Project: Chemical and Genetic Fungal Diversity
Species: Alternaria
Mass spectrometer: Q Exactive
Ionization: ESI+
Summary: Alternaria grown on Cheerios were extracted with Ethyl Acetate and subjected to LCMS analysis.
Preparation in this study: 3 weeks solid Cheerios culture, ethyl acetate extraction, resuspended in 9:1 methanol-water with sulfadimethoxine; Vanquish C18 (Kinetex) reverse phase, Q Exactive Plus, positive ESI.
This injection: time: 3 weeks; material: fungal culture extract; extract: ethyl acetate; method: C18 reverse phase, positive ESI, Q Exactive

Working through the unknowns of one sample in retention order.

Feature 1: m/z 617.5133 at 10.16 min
55.0546; 9 = C4H7+ / 57.0702; 10 = C4H9+ / 67.0544; 31 = C5H7+ / 69.0700; 22 = C5H9+ / 79.0543; 11 = C6H7+ / 81.0700; 48 = C6H9+ / 83.0855; 21 = C6H11+ / 93.0699; 21 = C7H9+ / 95.0856; 49 = C7H11+ / 97.1013; 16 = C7H13+ / 105.0699; 9 = C8H9+ / 107.0856; 19 = C8H11+ / 109.1012; 28 = C8H13+ / 119.0857; 11 = C9H11+ / 121.1013; 26 / 123.1168; 14 = C9H15+ / 133.1013; 10 = C10H13+ / 135.1169; 22 = C10H15+ / 145.1012; 10 = C11H13+ / 147.1169; 9 = C11H15+ / 149.1326; 14 = C11H17+ / 163.1481; 9 = C12H19+ / 243.2108; 9 = C18H27+ / 261.2215; 24 = C18H29O+ / 335.2581; 18 = C21H35O3+ / 339.2893; 28 = C21H39O3+ / 599.5037; 21 = C39H67O4+ loss of H2O / 617.5134; 100 = precursor
Result: Ion formula probably C39H69O5+.

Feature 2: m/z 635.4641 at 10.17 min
57.0702; 2 = C4H9+ / 59.0607; 3 / 67.0545; 4 = C5H7+ / 69.0701; 3 = C5H9+ / 71.0856; 2 = C5H11+ / 79.0542; 1 = C6H7+ / 81.0700; 5 = C6H9+ / 83.0856; 3 = C6H11+ / 93.0701; 2 = C7H9+ / 95.0857; 5 = C7H11+ / 97.1014; 2 = C7H13+ / 107.0858; 2 = C8H11+ / 109.1014; 3 = C8H13+ / 119.0854; 1 = C9H11+ / 121.1012; 2 / 123.1169; 2 = C9H15+ / 135.1169; 2 = C10H15+ / 149.1327; 2 = C11H17+ / 163.0366; 5 = C7H8NaO3+ / 261.2215; 2 = C18H29O+ / 335.2577; 3 = C21H35O3+ / 337.2737; 1 = C21H37O3+ / 339.2894; 5 = C21H39O3+ / 427.2819; 1 = C25H40NaO4+ / 495.4177; 28 = C32H56NaO2+ / 496.4209; 5 / 616.5000; 1 / 635.4639; 100 = precursor
Result: Ion formula probably C39H64NaO5+. This ion alone may not settle the call.

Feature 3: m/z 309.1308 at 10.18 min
55.0546; 1 = C4H7+ / 57.0702; 1 = C4H9+ / 59.0495; 4 = C3H7O+ / 67.0544; 2 = C5H7+ / 69.0700; 2 = C5H9+ / 81.0700; 3 = C6H9+ / 83.0855; 1 = C6H11+ / 93.0699; 1 = C7H9+ / 95.0855; 2 = C7H11+ / 97.1010; 1 = C7H13+ / 107.0855; 2 = C8H11+ / 109.1016; 2 = C8H13+ / 119.0853; 1 = C9H11+ / 121.1012; 1 / 133.1013; 1 = C10H13+ / 135.1170; 1 = C10H15+ / 136.0618; 1 / 145.1013; 2 = C11H13+ / 147.1176; 2 = C11H15+ / 149.1322; 1 = C11H17+ / 159.1168; 1 = C12H15+ / 199.1486; 1 / 239.1789; 1 / 253.1943; 2 / 265.1077; 1 / 291.1965; 1 / 292.2271; 2 / 309.1310; 100 = precursor
Result: Ion C14H22NaO6+, likely [M+Na]+ of C14H22O6; structure open.

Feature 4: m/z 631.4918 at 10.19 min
81.0700; 53 = C6H9+ / 93.0700; 18 = C7H9+ / 95.0856; 58 = C7H11+ / 105.0700; 41 = C8H9+ / 107.0856; 33 = C8H11+ / 109.1013; 42 = C8H13+ / 119.0856; 22 = C9H11+ / 121.1012; 36 / 123.0441; 60 = C7H7O2+ / 133.1013; 15 = C10H13+ / 135.1170; 30 = C10H15+ / 147.1169; 29 = C11H15+ / 163.0366; 43 = C7H8NaO3+ / 185.0963; 16 = C13H13O+ / 191.1796; 30 = C14H23+ / 203.1067; 14 = C13H15O2+ / 221.1170; 19 = C13H17O3+ / 295.2050; 18 = C21H27O+ / 303.2296; 27 = C18H32NaO2+ / 313.2165; 24 = C21H29O2+ / 331.2267; 28 = C21H31O3+ / 349.2373; 33 = C21H33O4+ / 351.1927; 22 / 473.4362; 16 = C32H57O2+ / 491.3862; 100 / 492.3894; 22 / 595.4719; 16 / 613.4816; 30 = C37H66NaO5+ loss of H2O
Result: Ion formula probably C37H68NaO6+.

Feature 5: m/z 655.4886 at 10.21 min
57.0703; 1 = C4H9+ / 60.0447; 2 / 67.0544; 1 = C5H7+ / 69.0701; 1 = C5H9+ / 81.0700; 4 = C6H9+ / 83.0857; 1 = C6H11+ / 93.0698; 1 = C7H9+ / 95.0856; 3 = C7H11+ / 107.0856; 2 = C8H11+ / 109.1013; 7 = C8H13+ / 121.1011; 1 / 123.0439; 1 = C7H7O2+ / 133.1013; 1 = C10H13+ / 135.1167; 1 = C10H15+ / 145.1015; 1 = C11H13+ / 147.1170; 2 = C11H15+ / 189.1640; 1 = C14H21+ / 282.2794; 1 / 311.2007; 1 = C21H27O2+ / 319.2243; 15 = C18H32NaO3+ / 320.2277; 2 / 329.2109; 5 = C21H29O3+ / 330.2148; 2 / 337.2718; 2 = C19H38NaO3+ / 375.2506; 21 = C21H36NaO4+ / 376.2528; 2 / 496.4194; 2 / 655.4902; 100 = precursor
Result: Ion formula probably C39H68NaO6+.

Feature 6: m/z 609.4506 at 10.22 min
67.0544; 9 = C5H7+ / 81.0700; 9 = C6H9+ / 95.0492; 10 = C6H7O+ / 95.0856; 9 = C7H11+ / 105.0700; 10 = C8H9+ / 107.0856; 12 = C8H11+ / 109.1013; 100 = C8H13+ / 119.0856; 13 = C9H11+ / 123.0441; 14 = C7H7O2+ / 133.1013; 11 = C10H13+ / 141.0547; 16 = C7H9O3+ / 145.1013; 14 = C11H13+ / 147.1169; 19 = C11H15+ / 159.1169; 8 = C12H15+ / 161.1325; 5 = C12H17+ / 187.1482; 14 = C14H19+ / 189.1639; 18 = C14H21+ / 201.1639; 8 = C15H21+ / 221.1172; 10 = C13H17O3+ / 229.1222; 5 = C15H17O2+ / 247.1327; 15 = C15H19O3+ / 255.1382; 5 = C17H19O2+ / 273.1486; 11 = C17H21O3+ / 293.1899; 12 = C21H25O+ / 311.2006; 24 = C21H27O2+ / 329.2111; 86 = C21H29O3+ / 330.2141; 10 / 609.4446; 8 = precursor
Result: Ion C39H61O5+, likely [M+H]+ of C39H60O5; structure open. This scan alone may not settle the call.

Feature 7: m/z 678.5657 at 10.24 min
67.0544; 36 = C5H7+ / 69.0701; 38 = C5H9+ / 71.0857; 34 = C5H11+ / 74.0965; 51 / 79.0545; 20 = C6H7+ / 81.0700; 65 = C6H9+ / 83.0856; 28 = C6H11+ / 93.0700; 35 = C7H9+ / 95.0856; 72 = C7H11+ / 99.0805; 30 = C6H11O+ / 107.0856; 31 = C8H11+ / 109.1012; 45 = C8H13+ / 119.0856; 24 = C9H11+ / 121.1013; 36 / 135.1170; 32 = C10H15+ / 147.1171; 22 = C11H15+ / 149.1328; 21 = C11H17+ / 161.1325; 28 = C12H17+ / 163.1482; 20 = C12H19+ / 243.2111; 26 = C18H27+ / 261.2215; 38 = C18H29O+ / 277.2160; 50 = C18H29O2+ / 337.2738; 26 = C21H37O3+ / 339.2887; 43 = C21H39O3+ / 351.2541; 29 = C21H35O4+ / 353.2684; 30 = C21H37O4+ / 615.4966; 100 / 616.5012; 29
Result: Ion formula probably C41H76NO6+.

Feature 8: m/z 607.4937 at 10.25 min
57.0702; 22 = C4H9+ / 67.0544; 18 = C5H7+ / 71.0856; 67 = C5H11+ / 79.0543; 14 = C6H7+ / 81.0700; 35 = C6H9+ / 83.0856; 21 = C6H11+ / 91.0543; 14 = C7H7+ / 93.0700; 26 = C7H9+ / 95.0856; 39 = C7H11+ / 99.0805; 50 = C6H11O+ / 105.0699; 17 = C8H9+ / 107.0856; 21 = C8H11+ / 109.1013; 17 = C8H13+ / 121.1013; 19 / 135.1170; 31 = C10H15+ / 147.1168; 15 = C11H15+ / 149.1326; 15 = C11H17+ / 151.1120; 24 = C10H15O+ / 161.1325; 27 = C12H17+ / 179.1431; 64 = C12H19O+ / 194.1177; 16 / 277.2163; 100 = C18H29O2+ / 295.2269; 17 = C18H31O3+ / 313.2738; 64 = C19H37O3+ / 351.2530; 58 = C21H35O4+ / 453.3071; 14 / 589.4825; 75 = C37H65O5+ loss of H2O / 590.4841; 17
Result: Ion formula probably C37H67O6+.

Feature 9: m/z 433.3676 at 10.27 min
55.0546; 11 = C4H7+ / 57.0702; 42 = C4H9+ / 69.0700; 40 = C5H9+ / 71.0856; 36 = C5H11+ / 81.0700; 7 = C6H9+ / 83.0856; 39 = C6H11+ / 85.1012; 22 = C6H13+ / 95.0857; 6 = C7H11+ / 97.1013; 40 = C7H13+ / 111.1169; 33 = C8H15+ / 124.0520; 10 = C7H8O2+• / 125.1325; 12 = C9H17+ / 139.0757; 5 = C8H11O2+ / 151.0755; 69 = C9H11O2+ / 152.0787; 4 / 155.0704; 5 = C8H11O3+ / 165.0912; 10 = C10H13O2+ / 166.0626; 22 = C9H10O3+• / 167.0704; 100 = C9H11O3+ / 168.0738; 10 / 177.0912; 17 = C11H13O2+ / 191.1068; 15 = C12H15O2+ / 205.1224; 8 = C13H17O2+ / 215.1107; 5 / 402.3728; 4 / 414.2925; 6 / 415.3568; 8 = C28H47O2+ loss of H2O / 433.3656; 19 = precursor
Result: Ion C28H49O3+, likely [M+H]+ of C28H48O3; structure open. Likely class: Prenol lipids. This scan alone may not settle the call.

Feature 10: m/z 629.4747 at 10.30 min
57.0703; 1 = C4H9+ / 67.0544; 1 / 69.0700; 1 = C5H9+ / 71.0856; 1 = C5H11+ / 81.0699; 2 = C6H9+ / 93.0701; 1 / 95.0855; 2 = C7H11+ / 109.1013; 2 = C8H13+ / 121.1011; 1 / 123.0440; 1 = C7H7O2+ / 313.2736; 2 = C19H37O3+ / 317.2086; 21 = C18H30NaO3+ / 318.2118; 2 / 373.2350; 8 = C21H34NaO4+ / 374.2385; 1 / 629.4741; 100 = precursor
Result: Ion formula probably C37H66NaO6+.

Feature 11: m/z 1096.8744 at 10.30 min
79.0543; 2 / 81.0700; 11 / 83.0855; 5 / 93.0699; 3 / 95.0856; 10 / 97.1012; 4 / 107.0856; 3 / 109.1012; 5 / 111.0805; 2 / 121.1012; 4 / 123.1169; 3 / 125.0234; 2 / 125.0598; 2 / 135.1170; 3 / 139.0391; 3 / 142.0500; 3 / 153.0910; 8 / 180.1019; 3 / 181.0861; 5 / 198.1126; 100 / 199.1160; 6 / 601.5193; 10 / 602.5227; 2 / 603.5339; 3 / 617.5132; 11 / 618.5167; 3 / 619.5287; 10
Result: By mass alone: 153.0910 C9H13O2+, 109.1012 C8H13+, 95.0856 C7H11+, 83.0855 C6H11+, 81.0700 C6H9+.

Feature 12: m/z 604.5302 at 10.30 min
62.0603; 29 = C2H8NO+ / 67.0544; 2 / 69.0700; 3 / 81.0700; 4 = C6H9+ / 83.0856; 3 / 95.0856; 5 = C7H11+ / 109.1012; 3 / 306.2792; 100 = C20H36NO+ / 307.2835; 12 / 308.2950; 6 = C20H38NO+ / 322.2740; 8 = C20H36NO2+ / 324.2897; 19 = C20H38NO2+ / 342.3001; 3 / 604.5325; 3 = precursor
Result: Composition C38H70NO4+; not identified further. This scan alone may not settle the call.

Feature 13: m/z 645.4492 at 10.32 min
57.0702; 1 / 62.0603; 2 / 81.0700; 3 = C6H9+ / 95.0856; 4 = C7H11+ / 105.0700; 11 = C8H9+ / 107.0856; 1 = C8H11+ / 109.1015; 2 = C8H13+ / 119.0857; 2 = C9H11+ / 121.1012; 1 / 123.0440; 1 = C7H7O2+ / 133.1014; 1 = C10H13+ / 147.1169; 7 = C11H15+ / 177.0524; 26 / 178.0558; 1 / 189.1642; 2 = C14H21+ / 195.0651; 1 / 213.0761; 7 = C10H13O5+ / 214.0794; 1 / 218.0789; 1 / 303.2298; 9 / 306.2794; 8 / 324.2892; 1 / 340.2857; 1 / 365.2089; 10 = C19H34KO4+ / 366.2126; 2 / 491.3863; 32 = C29H56KO3+ / 492.3896; 7 / 645.4489; 100 = precursor
Result: Ion formula probably C37H66KO6+.

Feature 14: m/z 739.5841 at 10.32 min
57.0703; 8 = C4H9+ / 71.0857; 6 = C5H11+ / 81.0700; 3 / 95.0856; 4 / 151.1119; 10 = C10H15O+ / 174.1279; 5 = C12H16N+ / 193.1590; 7 = C13H21O+ / 216.1385; 15 = C14H18NO+ / 217.1224; 4 / 218.1541; 5 = C14H20NO+ / 234.1491; 14 = C14H20NO2+ / 244.1335; 23 = C15H18NO2+ / 251.0468; 4 / 262.1440; 22 = C15H20NO3+ / 272.1285; 6 = C16H18NO3+ / 280.1546; 14 = C15H22NO4+ / 290.1390; 19 = C16H20NO4+ / 306.2794; 35 = C20H36NO+ / 307.1090; 10 / 308.1494; 100 = C16H22NO5+ / 309.1528; 11 / 326.1602; 11 = C16H24NO6+ / 337.2737; 6 = C21H37O3+ / 363.1721; 16 / 364.1761; 4 / 419.2348; 7 / 438.2838; 3 / 475.2975; 4
Result: Ion formula probably C42H79N2O8+. This ion alone may not settle the call.

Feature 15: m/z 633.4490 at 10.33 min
67.0544; 1 / 69.0701; 1 / 71.0857; 1 / 79.0544; 1 / 81.0699; 2 = C6H9+ / 83.0856; 1 / 93.0700; 1 / 95.0856; 2 = C7H11+ / 107.0856; 1 / 109.1013; 1 / 121.1013; 1 / 133.1012; 1 / 135.1169; 1 / 147.1170; 1 / 151.1119; 2 = C10H15O+ / 161.1326; 1 / 163.0366; 8 = C7H8NaO3+ / 179.1432; 1 / 277.2162; 6 = C18H29O2+ / 339.2892; 3 = C21H39O3+ / 351.2529; 2 = C21H35O4+ / 493.4017; 37 = C32H54NaO2+ / 494.4052; 7 / 615.4987; 4 / 616.5021; 1 / 633.4484; 100 = precursor
Result: Ion C39H62NaO5+, likely [M+Na]+ of C39H62O5; structure open. This scan alone may not settle the call.
